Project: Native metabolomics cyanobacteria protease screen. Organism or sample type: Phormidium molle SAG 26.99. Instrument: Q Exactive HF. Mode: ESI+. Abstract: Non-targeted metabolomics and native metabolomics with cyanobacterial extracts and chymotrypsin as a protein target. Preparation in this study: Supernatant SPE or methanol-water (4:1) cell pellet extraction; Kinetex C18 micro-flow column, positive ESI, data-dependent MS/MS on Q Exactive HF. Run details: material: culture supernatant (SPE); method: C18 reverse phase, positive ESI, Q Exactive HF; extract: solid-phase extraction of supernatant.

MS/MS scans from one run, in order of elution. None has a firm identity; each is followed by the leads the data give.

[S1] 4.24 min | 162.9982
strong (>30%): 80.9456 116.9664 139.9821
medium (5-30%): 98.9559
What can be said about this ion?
Likely inorganic or metal-containing ion.

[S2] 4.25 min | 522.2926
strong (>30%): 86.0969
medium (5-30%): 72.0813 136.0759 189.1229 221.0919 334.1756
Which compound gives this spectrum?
By mass alone: 136.0759 C8H10NO+, 86.0969 C5H12N+, 72.0813 C4H10N+.

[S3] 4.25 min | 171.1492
strong (>30%): 72.0450 [C3H6NO+ loss of C6H13N] 89.0714 [C3H9N2O+ loss of C6H10] 171.1492 [C9H19N2O+ (precursor)]
medium (5-30%): 55.0549 [C4H7+] 83.0861 [C6H11+ loss of C3H8N2O] 86.0968 [C5H12N+ loss of C4H7NO]
weak (<5%): 69.0704 [C5H9+]
Annotation?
C9H19N2O+; most likely C9H18N2O as [M+H]+. No structure assigned.
Possible structures for C9H18N2O [M+H]+ (probability): 3-Cyclohexyl-1,1-dimethylurea, CN(C)C(=O)NC1CCCCC1 0.28 | other 0.72

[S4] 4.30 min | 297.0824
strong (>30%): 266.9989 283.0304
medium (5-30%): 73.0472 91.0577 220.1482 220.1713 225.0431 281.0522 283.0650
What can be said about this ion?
Reads as iron adduct ion (FeC10H25O4S+).

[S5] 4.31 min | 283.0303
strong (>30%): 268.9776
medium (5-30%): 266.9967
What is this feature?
Likely inorganic or metal-containing ion.

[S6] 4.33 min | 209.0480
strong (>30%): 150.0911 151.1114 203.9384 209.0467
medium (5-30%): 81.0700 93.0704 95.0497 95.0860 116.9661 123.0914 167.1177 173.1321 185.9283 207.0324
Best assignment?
Likely inorganic or metal-containing ion. A better scan would help confirm this.

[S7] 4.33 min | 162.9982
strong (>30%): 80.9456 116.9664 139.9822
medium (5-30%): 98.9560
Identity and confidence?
Likely inorganic or metal-containing ion.

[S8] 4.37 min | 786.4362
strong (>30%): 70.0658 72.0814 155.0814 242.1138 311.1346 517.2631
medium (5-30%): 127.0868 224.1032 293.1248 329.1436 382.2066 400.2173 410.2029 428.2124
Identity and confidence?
By mass alone: 127.0868 C6H11N2O+, 72.0814 C4H10N+.

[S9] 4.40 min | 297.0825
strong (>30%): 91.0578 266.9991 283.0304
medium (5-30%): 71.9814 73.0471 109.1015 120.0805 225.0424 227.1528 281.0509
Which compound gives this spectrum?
Reads as iron adduct ion (FeC10H25O4S+).

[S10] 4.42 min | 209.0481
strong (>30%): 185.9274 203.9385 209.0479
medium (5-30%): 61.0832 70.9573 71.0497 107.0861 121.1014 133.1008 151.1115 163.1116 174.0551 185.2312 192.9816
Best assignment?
Likely inorganic or metal-containing ion.

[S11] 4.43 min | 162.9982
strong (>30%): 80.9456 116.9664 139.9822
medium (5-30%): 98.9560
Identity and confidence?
Likely inorganic or metal-containing ion.

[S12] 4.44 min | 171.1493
strong (>30%): 72.0450 [C3H6NO+ loss of C6H13N] 89.0714 [C3H9N2O+ loss of C6H10] 171.1493 [C9H19N2O+ (precursor)]
medium (5-30%): 55.0549 [C4H7+] 71.0497 [C4H7O+] 83.0861 [C6H11+ loss of C3H8N2O] 153.1271
Identity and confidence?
C9H19N2O+; most likely C9H18N2O as [M+H]+. No structure assigned.
Possible structures for C9H18N2O [M+H]+ (probability): 3-Cyclohexyl-1,1-dimethylurea, CN(C)C(=O)NC1CCCCC1 0.27 | other 0.73

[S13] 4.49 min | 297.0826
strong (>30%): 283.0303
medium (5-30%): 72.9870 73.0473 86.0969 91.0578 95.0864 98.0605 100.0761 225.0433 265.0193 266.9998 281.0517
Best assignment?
Reads as iron adduct ion (FeC10H25O4S+).

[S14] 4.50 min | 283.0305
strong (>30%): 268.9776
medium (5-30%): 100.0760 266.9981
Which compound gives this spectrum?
Likely inorganic or metal-containing ion.

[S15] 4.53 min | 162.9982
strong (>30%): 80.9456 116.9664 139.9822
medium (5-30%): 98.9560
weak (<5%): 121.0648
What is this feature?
Likely inorganic or metal-containing ion.
